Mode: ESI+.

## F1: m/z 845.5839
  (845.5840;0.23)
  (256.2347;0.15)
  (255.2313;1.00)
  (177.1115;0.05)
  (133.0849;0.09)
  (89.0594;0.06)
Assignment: [M+H]+ of C42H84O16; a weak lead is CCCCCCCCCCCCCC(=O)OCCOCCOCCOCCOCCOCCOCCOCCOCCOCCOCCOCCOCCOCCO or something close to it. RT = 6.9 min.
Chance of each structure for C42H84O16 [M+H]+: 62% CCCCCCCCCCCCCC(=O)OCCOCCOCCOCCOCCOCCOCCOCCOCCOCCOCCOCCOCCOCCO; 38% something else

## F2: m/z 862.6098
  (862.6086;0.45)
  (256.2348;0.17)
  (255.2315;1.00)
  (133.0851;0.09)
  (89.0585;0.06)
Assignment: Likely CCCCCCCCCCCCCC(=O)OCCOCCOCCOCCOCCOCCOCCOCCOCCOCCOCCOCCOCCOCCO or a close isomer (C42H84O16, [M+NH4]+). Likely class: Fatty Acyls. RT = 6.9 min.
Chance of each structure for C42H84O16 [M+NH4]+: 78% CCCCCCCCCCCCCC(=O)OCCOCCOCCOCCOCCOCCOCCOCCOCCOCCOCCOCCOCCOCCO; 22% something else

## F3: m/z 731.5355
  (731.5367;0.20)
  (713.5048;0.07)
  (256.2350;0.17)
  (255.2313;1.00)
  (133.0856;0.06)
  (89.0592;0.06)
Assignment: Ion formula probably C37H77O13+. What was isolated is the M+2 isotope of that ion. RT = 6.9 min

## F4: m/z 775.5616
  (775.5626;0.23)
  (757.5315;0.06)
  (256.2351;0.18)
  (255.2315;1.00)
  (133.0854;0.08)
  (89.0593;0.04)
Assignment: Ion formula probably C39H81O14+. What was isolated is the M+2 isotope of that ion. RT = 6.9 min

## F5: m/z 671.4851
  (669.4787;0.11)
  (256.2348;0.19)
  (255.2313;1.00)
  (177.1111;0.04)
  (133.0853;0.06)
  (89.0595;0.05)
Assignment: Ion formula probably C36H72KO8+. RT = 6.9 min.
Chance of each structure for C36H72O8 [M+K]+: 17% CCCCCCCCCCCCCC(=O)OCCOCCOCCOCCOCCOCCOCCCCCCCCCC (in silico); 83% something else

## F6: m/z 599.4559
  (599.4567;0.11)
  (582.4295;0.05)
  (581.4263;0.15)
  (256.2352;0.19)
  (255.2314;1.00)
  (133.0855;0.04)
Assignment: Ion formula probably C31H65O10+. What was isolated is the M+2 isotope of that ion. RT = 6.9 min

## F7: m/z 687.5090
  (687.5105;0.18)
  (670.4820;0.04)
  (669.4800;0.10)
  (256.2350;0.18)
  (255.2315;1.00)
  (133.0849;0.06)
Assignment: Ion formula probably C35H73O12+. Likely class: Organooxygen compounds. What was isolated is the M+2 isotope of that ion. RT = 6.9 min

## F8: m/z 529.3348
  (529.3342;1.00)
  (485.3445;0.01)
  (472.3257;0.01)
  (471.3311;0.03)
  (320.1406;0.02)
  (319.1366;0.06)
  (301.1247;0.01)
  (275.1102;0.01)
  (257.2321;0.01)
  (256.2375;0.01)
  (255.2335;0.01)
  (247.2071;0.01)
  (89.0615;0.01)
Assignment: C26H50NaO9+; most likely C26H50O9 as [M+Na]+. No structure assigned. A better scan would help confirm this. RT = 7.0 min.
Chance of each structure for C26H50O9 [M+Na]+: 19% CCCCCCCCCCCCCC(=O)OCCOCCOCCOCCOCCOCC(=O)O (in silico); 81% something else

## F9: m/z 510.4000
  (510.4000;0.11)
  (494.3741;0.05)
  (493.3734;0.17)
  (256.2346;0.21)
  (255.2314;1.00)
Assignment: Neutral losses: NH3 to 493.3734. [M+NH4]+ of C26H52O8; a weak lead is CCCCCCCCCCCCCC(=O)OCCOCCOCCOCCOCCOCCO or something close to it. RT = 7.0 min.
Chance of each structure for C26H52O8 [M+NH4]+: 60% CCCCCCCCCCCCCC(=O)OCCOCCOCCOCCOCCOCCO; 40% something else

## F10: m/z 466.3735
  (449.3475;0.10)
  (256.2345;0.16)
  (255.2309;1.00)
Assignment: Neutral losses: NH3 to 449.3475. [M+NH4]+ of C24H48O7; a weak lead is CCCCCCCCCCCCCC(=O)OCCOCCOCCOCCOCCO or something close to it. RT = 7.0 min.
Chance of each structure for C24H48O7 [M+NH4]+: 67% CCCCCCCCCCCCCC(=O)OCCOCCOCCOCCOCCO; 33% something else

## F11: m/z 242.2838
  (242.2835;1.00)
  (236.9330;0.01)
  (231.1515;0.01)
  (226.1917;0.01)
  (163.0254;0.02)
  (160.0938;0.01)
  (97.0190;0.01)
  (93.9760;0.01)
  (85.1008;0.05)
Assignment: Composition C16H36N+; not identified further. RT = 7.0 min

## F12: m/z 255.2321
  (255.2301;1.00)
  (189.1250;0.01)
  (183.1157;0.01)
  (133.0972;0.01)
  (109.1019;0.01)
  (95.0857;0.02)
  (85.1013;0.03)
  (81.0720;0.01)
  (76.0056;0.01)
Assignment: Ion formula probably C16H31O2+. RT = 7.0 min.
Chance of each structure for C16H30O2 [M+H]+: 10% 7Z-Tetradecenyl acetate, CCCCCCC=CCCCCCCOC(C)=O; 9% 9E-Tetradecenyl acetate, CCCCC=CCCCCCCCCOC(C)=O; 6% 7-Dodecenyl butyrate, CCCCC=CCCCCCCOC(=O)CCC; 4% ethenyl tetradecanoate, C=COC(=O)CCCCCCCCCCCCC; 71% something else

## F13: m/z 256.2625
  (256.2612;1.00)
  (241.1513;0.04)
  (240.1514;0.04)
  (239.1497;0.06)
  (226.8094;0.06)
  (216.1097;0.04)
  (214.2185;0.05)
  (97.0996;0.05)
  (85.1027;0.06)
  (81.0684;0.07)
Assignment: Composition C16H34NO+; not identified further. A better scan would help confirm this. RT = 7.1 min

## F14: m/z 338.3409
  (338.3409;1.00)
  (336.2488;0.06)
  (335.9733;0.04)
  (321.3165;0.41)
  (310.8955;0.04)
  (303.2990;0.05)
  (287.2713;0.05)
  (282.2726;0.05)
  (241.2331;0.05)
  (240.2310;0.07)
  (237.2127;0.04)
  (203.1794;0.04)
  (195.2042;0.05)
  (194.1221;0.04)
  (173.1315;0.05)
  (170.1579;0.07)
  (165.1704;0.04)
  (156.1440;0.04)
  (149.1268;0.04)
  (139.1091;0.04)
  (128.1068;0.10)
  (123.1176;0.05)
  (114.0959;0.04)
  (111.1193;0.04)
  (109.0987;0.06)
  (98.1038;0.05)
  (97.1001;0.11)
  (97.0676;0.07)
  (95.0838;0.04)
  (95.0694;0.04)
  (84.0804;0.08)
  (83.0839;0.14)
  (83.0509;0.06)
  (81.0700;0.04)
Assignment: C22H44NO+; most likely C22H43NO as [M+H]+. No structure assigned. RT = 7.2 min

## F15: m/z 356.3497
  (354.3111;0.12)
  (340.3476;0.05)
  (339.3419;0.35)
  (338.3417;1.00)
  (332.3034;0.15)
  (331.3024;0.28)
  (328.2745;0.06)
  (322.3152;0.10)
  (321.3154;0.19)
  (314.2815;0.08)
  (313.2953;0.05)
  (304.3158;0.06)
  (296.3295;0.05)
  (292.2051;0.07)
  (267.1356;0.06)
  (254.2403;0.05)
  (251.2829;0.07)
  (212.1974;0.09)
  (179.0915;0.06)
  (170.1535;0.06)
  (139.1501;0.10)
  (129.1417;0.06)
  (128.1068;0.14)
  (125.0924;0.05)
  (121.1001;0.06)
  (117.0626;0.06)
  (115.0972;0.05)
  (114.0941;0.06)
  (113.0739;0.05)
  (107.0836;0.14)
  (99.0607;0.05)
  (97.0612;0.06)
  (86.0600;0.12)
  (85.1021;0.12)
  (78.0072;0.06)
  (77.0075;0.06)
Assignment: C22H46NO2+; most likely C22H45NO2 as [M+H]+. No structure assigned. A better scan would help confirm this. RT = 7.2 min

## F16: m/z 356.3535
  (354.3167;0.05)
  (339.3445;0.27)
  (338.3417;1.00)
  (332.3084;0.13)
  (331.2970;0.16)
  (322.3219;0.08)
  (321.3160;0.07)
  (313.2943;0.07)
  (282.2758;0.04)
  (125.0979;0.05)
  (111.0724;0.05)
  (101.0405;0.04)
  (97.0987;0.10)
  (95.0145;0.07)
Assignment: Neutral losses: H2O to 338.3417. C22H46NO2+; most likely C22H45NO2 as [M+H]+. No structure assigned. RT = 7.2 min

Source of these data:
Organism or sample type: Homo sapiens
MS platform: maXis
Study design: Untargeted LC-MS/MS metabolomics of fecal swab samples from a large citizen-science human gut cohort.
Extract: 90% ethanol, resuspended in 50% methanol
Material: feces
Title: AmericanGut3K dataset
